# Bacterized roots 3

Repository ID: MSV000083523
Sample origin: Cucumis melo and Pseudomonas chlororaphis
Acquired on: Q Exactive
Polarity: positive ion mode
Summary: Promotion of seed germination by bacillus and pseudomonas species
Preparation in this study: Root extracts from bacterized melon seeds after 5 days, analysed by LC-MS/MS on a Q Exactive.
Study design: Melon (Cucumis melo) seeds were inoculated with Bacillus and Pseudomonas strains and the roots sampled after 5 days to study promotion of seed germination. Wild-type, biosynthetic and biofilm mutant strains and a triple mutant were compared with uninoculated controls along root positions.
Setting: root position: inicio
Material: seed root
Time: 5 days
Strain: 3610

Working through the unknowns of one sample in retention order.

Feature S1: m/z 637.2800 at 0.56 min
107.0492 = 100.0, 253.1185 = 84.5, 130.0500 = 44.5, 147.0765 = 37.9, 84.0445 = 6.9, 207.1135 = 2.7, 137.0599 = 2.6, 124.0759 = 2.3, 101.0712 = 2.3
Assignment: Fragments with one fitting formula: 147.0765 C5H11N2O3+, 130.0500 C5H8NO3+, 107.0492 C7H7O+, 84.0445 C4H6NO+.

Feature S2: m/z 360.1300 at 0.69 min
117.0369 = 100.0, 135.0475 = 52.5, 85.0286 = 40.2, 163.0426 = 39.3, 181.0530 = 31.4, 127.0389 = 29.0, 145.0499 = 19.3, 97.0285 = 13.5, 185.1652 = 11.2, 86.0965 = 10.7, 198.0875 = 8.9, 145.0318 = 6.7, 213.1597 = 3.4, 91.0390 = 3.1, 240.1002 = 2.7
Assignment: Tentative formulas, best first: C16H26NO4S2+ 0.13. Fragments with one fitting formula: 127.0389 C6H7O3+, 97.0285 C5H5O2+, 86.0965 C5H12N+, 85.0286 C4H5O2+.

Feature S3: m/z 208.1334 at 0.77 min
208.1333 = 100.0 (C12H18NO2+ precursor), 122.0965 = 75.1 (C8H12N+ loss of C4H6O2), 87.0442 = 31.7 (C4H7O2+), 84.9598 = 18.3, 107.0491 = 12.3 (C7H7O+), 143.9970 = 6.7, 149.0597 = 5.8 (C9H9O2+ loss of C3H9N), 125.9861 = 4.8, 102.9701 = 2.2, 91.0543 = 1.9, 162.0551 = 1.8, 162.0917 = 1.8
Assignment: Likely formula C12H18NO2 ([M]+, ion C12H18NO2+).
Possible structures for C12H18NO2 [M]+ (probability): 4-(2,4,6-trimethylpyridin-1-ium-1-yl)butanoic acid, Cc1cc(C)[n+](CCCC(=O)O)c(C)c1 0.35 | something else 0.65

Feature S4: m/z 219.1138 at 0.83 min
219.1133 = 100.0 (C12H15N2O2+ precursor), 91.0543 = 56.9 (C7H7+), 173.1075 = 38.2 (C11H13N2+ loss of CH2O2), 172.9534 = 25.0, 154.9421 = 11.1, 131.0490 = 5.2 (C9H7O+ loss of C3H8N2O), 159.0441 = 5.1 (C10H7O2+ loss of C2H8N2), 190.9630 = 4.8, 90.0551 = 4.6 (C3H8NO2+), 84.0446 = 4.3 (C4H6NO+), 156.0661 = 3.0, 136.9311 = 2.9, 130.0500 = 1.5, 195.9689 = 1.4, 202.0712 = 1.3, 150.9912 = 1.3
Assignment: Likely formula C12H14N2O2 ([M+H]+, ion C12H15N2O2+). A better scan would help confirm this.

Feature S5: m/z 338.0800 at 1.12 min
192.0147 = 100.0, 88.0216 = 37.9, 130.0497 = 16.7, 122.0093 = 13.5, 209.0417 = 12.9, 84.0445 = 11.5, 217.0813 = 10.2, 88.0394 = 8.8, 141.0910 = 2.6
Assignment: Tentative formulas, best first: C15H17FN3OS2+ 0.89. Top candidate: [M+H]+ of C15H16FN3OS2. If C15H17FN3OS2+: assigned ions: 217.0813 C9H14FN2OS+, 209.0417 C14H9S+, 122.0093 C3H8NS2+, 88.0216 C3H6NS+, 84.0445 C4H6NO+.

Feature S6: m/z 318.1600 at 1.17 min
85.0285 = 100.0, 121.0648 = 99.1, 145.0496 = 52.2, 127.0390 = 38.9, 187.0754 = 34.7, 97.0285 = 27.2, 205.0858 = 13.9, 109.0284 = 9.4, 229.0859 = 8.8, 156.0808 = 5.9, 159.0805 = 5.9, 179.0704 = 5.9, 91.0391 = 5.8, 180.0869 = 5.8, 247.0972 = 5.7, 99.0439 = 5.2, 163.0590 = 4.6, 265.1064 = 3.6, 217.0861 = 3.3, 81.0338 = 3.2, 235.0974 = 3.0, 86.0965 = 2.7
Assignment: Fragments with one fitting formula: 156.0808 C11H10N+, 121.0648 C8H9O+, 109.0284 C6H5O2+, 99.0439 C5H7O2+, 97.0285 C5H5O2+, 91.0391 C3H7O3+, 85.0285 C4H5O2+.

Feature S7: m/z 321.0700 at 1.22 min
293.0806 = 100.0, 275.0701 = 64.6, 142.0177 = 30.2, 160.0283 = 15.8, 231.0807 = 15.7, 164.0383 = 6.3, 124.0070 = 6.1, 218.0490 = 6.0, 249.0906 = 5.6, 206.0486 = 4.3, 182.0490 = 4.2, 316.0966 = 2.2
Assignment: Probably not a sample metabolite as such: calcium adduct ion, CaC14H19NO3S+.

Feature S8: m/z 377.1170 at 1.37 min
152.0707 = 100.0 (C8H10NO2+), 182.0634 = 50.2 (C9H12NOS+), 377.1179 = 36.6 (C18H21N2O5S+ precursor), 107.0489 = 21.1 (C7H7O+), 226.0536 = 20.3 (C10H12NO3S+), 150.0552 = 19.1 (C8H8NO2+), 271.0743 = 17.1 (C11H15N2O4S+), 333.1263 = 16.5 (C17H21N2O3S+ loss of CO2), 134.0600 = 14.2 (C8H8NO+), 246.1123 = 14.1 (C14H16NO3+), 122.0603 = 10.7 (C7H8NO+), 76.0218 = 9.6 (C2H6NS+), 184.0428 = 5.3 (C8H10NO2S+), 237.0868 = 3.6, 180.0482 = 3.3, 219.0768 = 3.2, 227.0847 = 2.8, 224.0372 = 2.7, 119.0254 = 2.4, 134.1338 = 2.3
Assignment: Best ion formula, uncertain: C18H21N2O5S+.

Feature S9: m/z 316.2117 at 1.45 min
316.2117 = 100.0 (C16H30NO5+ precursor), 216.1233 = 87.7 (C10H18NO4+), 176.0922 = 22.2 (C7H14NO4+), 159.0652 = 19.5 (C7H11O4+), 86.0966 = 8.1 (C5H12N+), 99.0440 = 3.3, 293.0791 = 3.1, 216.1442 = 2.9, 123.1165 = 2.9, 275.0689 = 2.6, 115.0389 = 2.6, 85.0650 = 2.6, 84.0808 = 2.5, 102.0915 = 2.2, 116.0708 = 2.1
Assignment: [M+H]+ of C16H29NO5; best candidate, uncertain: COC(=O)CCC(=O)OCCN1C(C)(C)CC(O)CC1(C)C.
Possible structures for C16H29NO5 [M+H]+ (probability): COC(=O)CCC(=O)OCCN1C(C)(C)CC(O)CC1(C)C 0.65 | C=C(CC(=O)OC)OOCCN1C(C)(C)CC(O)CC1(C)C 0.06 | COC(=O)CCC(=O)OCCN1C(C)(C)CCC(O)C1(C)C 0.03 | something else 0.26

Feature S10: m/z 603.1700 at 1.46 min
603.1686 = 100.0 (C27H32NaO14+ precursor), 335.0734 = 41.2 (C14H16NaO8+), 107.0492 = 16.3 (C7H7O+), 158.9966 = 11.2, 217.9518 = 7.3, 411.3591 = 7.2, 150.9351 = 6.9
Assignment: Likely formula C27H32O14 ([M+Na]+, ion C27H32NaO14+). A better scan would help confirm this.

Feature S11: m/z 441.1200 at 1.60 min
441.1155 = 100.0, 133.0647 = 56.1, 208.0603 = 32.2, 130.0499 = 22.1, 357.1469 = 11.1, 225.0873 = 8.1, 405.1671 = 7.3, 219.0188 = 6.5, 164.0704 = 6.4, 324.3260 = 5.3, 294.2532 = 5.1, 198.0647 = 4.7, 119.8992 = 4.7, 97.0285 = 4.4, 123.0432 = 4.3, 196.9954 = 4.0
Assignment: Fragments with one fitting formula: 130.0499 C5H8NO3+, 97.0285 C5H5O2+.

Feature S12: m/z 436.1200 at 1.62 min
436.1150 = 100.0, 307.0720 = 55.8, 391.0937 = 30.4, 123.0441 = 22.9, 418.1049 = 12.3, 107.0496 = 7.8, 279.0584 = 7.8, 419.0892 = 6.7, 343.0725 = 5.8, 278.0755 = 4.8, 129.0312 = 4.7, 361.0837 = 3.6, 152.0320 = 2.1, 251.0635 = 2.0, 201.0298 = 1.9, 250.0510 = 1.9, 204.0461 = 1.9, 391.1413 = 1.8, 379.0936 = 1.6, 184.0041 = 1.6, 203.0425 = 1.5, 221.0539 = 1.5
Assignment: Fragments with one fitting formula: 123.0441 C7H7O2+, 107.0496 C7H7O+.

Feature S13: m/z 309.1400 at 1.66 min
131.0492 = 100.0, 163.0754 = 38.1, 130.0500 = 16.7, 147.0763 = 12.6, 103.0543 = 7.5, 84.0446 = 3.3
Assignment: Fragments with one fitting formula: 147.0763 C5H11N2O3+, 130.0500 C5H8NO3+, 103.0543 C8H7+.

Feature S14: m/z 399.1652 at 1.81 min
131.0491 = 100.0 (C9H7O+), 163.0753 = 58.9 (C10H11O2+), 137.0597 = 32.4 (C8H9O2+), 85.0285 = 20.5 (C4H5O2+), 148.0519 = 15.2 (C9H8O2+•), 103.0540 = 13.3 (C8H7+), 97.0284 = 8.0 (C5H5O2+), 161.0599 = 7.1 (C10H9O2+), 145.0496 = 6.8 (C6H9O4+), 127.0391 = 3.0, 130.0499 = 2.1, 237.1117 = 2.1
Assignment: Tentatively COc1cc(C=CCO)ccc1OC(CO)COC1OC(CO)C(O)C(O)C1O or a related isomer (C19H28O10, [M+H-H2O]+).
Possible structures for C19H28O10 [M+H-H2O]+ (probability): COc1cc(C=CCO)ccc1OC(CO)COC1OC(CO)C(O)C(O)C1O 0.14 | COc1cc(C=CCOC(CO)COC2OC(CO)C(O)C(O)C2O)ccc1O 0.04 | something else 0.82

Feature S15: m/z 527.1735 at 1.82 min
527.1735 = 100.0 (C22H32NaO13+ precursor), 317.0840 = 41.2 (C11H18NaO9+), 232.0710 = 14.3 (C11H13NaO4+•), 457.1594 = 2.8, 139.9919 = 2.8, 456.0580 = 2.7, 165.9442 = 2.5, 86.1116 = 2.5, 81.0448 = 2.2
Assignment: Best ion formula, uncertain: C22H32NaO13+.
Possible structures for C22H32O13 [M+Na]+ (probability): COc1cc(C=CCO)cc(OC)c1OC1OC(CO)C(O)C(O)C1OC1OCC(O)(CO)C1O 0.39 | Tinosinen, COc1cc(C=CCO)cc(OC)c1OC1OC(CO)C(O)C(OC2OCC(O)(CO)C2O)C1O 0.13 | COc1cc(C=CCO)cc(OC)c1OC1OCC(O)(COC2OC(CO)C(O)C(O)C2O)C1O 0.08 | COc1cc(C=CCO)cc(OC)c1OC1OC(CO)C(O)C(OC2OCC(O)(OC)C2O)C1O 0.04 | something else 0.36

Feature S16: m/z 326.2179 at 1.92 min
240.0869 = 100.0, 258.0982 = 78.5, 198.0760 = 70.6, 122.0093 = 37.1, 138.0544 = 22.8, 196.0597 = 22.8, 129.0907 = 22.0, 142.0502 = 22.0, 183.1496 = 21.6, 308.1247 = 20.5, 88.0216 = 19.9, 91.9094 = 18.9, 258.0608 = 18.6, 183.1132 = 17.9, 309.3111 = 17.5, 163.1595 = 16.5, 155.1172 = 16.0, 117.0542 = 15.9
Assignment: Fragments with one fitting formula: 117.0542 C5H9O3+.

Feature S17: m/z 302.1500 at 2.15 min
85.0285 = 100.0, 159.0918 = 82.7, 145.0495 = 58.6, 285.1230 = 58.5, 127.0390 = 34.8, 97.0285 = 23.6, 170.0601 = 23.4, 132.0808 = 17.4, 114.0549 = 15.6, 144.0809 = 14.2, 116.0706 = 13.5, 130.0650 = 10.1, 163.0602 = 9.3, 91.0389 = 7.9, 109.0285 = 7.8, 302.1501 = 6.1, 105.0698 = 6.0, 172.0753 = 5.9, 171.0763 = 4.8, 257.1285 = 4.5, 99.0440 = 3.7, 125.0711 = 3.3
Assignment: Precursor loses NH3 to 285.1230. Fragments with one fitting formula: 159.0918 C10H11N2+, 144.0809 C10H10N+, 132.0808 C9H10N+, 130.0650 C9H8N+, 127.0390 C6H7O3+, 116.0706 C5H10NO2+, 114.0549 C5H8NO2+, 109.0285 C6H5O2+, 105.0698 C8H9+, 97.0285 C5H5O2+, 91.0389 C3H7O3+, 85.0285 C4H5O2+.

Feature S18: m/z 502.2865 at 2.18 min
163.1328 = 100.0 (C8H19O3+), 502.2855 = 58.5 (C21H44NO12+ precursor), 107.0705 = 25.6 (C4H11O3+), 89.0598 = 20.6 (C4H9O2+), 324.0823 = 5.7, 97.0285 = 5.7 (C5H5O2+), 174.9470 = 5.5, 117.0628 = 5.1, 135.1270 = 5.0, 490.5993 = 4.9, 289.7693 = 4.9, 121.8468 = 4.2
Assignment: Best ion formula, uncertain: C21H44NO12+.

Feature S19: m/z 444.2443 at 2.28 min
85.0285 = 100.0 (C4H5O2+), 145.0496 = 62.7 (C6H9O4+), 127.0389 = 44.1 (C6H7O3+), 97.0284 = 27.7 (C5H5O2+), 163.0601 = 14.7 (C6H11O5+), 109.0284 = 6.8 (C6H5O2+), 91.0389 = 3.7, 301.9245 = 2.1, 265.1635 = 2.0
Assignment: Tentatively CCCCCCOC1OC(COC2OC(CO)C(O)C(O)C2O)C(O)C(O)C1O or a related isomer (C18H34O11, [M+NH4]+).
Possible structures for C18H34O11 [M+NH4]+ (probability): CCCCCCOC1OC(CO)C(OC2OC(CO)C(O)C(O)C2O)C(O)C1O 0.25 | CCCCCCOC1OC(COC2OC(CO)C(O)C(O)C2O)C(O)C(O)C1O 0.04 | something else 0.71

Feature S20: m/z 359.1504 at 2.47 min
137.0597 = 100.0 (C8H9O2+), 161.0599 = 30.0 (C10H9O2+), 175.0754 = 25.9 (C11H11O2+), 213.0911 = 17.0 (C14H13O2+), 205.0861 = 16.5 (C12H13O3+), 119.0490 = 15.1 (C8H7O+), 193.0859 = 14.2 (C11H13O3+), 149.0596 = 13.1 (C9H9O2+), 131.0497 = 12.6 (C9H7O+), 187.0754 = 12.6 (C12H11O2+), 162.0673 = 12.5 (C10H10O2+•), 151.0757 = 10.2 (C9H11O2+), 147.0437 = 9.7 (C9H7O2+), 91.0542 = 8.7 (C7H7+), 251.1065 = 7.8 (C17H15O2+), 279.1005 = 6.4 (C18H15O3+ loss of C2H8O3), 219.0802 = 6.0, 133.0646 = 5.9 (C9H9O+), 103.0544 = 5.4 (C8H7+), 309.1105 = 5.3, 163.0755 = 3.3, 311.1285 = 3.3
Assignment: [M+H-H2O]+ of C20H24O7; best candidate, uncertain: COc1cc(C(O)C(CO)Oc2ccc(C=CCO)cc2OC)ccc1O.
Possible structures for C20H24O7 [M+H-H2O]+ (probability): COc1cc(C(O)C(CO)Oc2ccc(C=CCO)cc2OC)ccc1O 0.59 | something else 0.41

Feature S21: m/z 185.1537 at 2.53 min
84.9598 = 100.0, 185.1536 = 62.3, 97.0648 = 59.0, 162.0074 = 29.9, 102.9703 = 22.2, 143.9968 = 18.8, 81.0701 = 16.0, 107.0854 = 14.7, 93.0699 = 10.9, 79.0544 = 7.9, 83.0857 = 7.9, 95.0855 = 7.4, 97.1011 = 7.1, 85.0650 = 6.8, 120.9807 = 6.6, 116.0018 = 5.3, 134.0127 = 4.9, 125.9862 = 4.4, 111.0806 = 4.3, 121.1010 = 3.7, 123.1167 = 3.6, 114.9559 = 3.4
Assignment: Likely formula C11H20O2 ([M+H]+, ion C11H21O2+). Much of the strong signal is not assigned to this ion.

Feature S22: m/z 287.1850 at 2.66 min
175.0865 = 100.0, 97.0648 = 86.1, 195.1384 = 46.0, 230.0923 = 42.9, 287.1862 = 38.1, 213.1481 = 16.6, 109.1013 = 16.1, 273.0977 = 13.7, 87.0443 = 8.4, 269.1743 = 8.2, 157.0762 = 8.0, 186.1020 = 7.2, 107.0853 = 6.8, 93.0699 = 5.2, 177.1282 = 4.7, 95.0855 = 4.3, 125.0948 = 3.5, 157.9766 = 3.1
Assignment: Fragments with one fitting formula: 157.0762 C10H9N2+, 109.1013 C8H13+, 107.0853 C8H11+, 97.0648 C6H9O+, 93.0699 C7H9+, 87.0443 C4H7O2+.
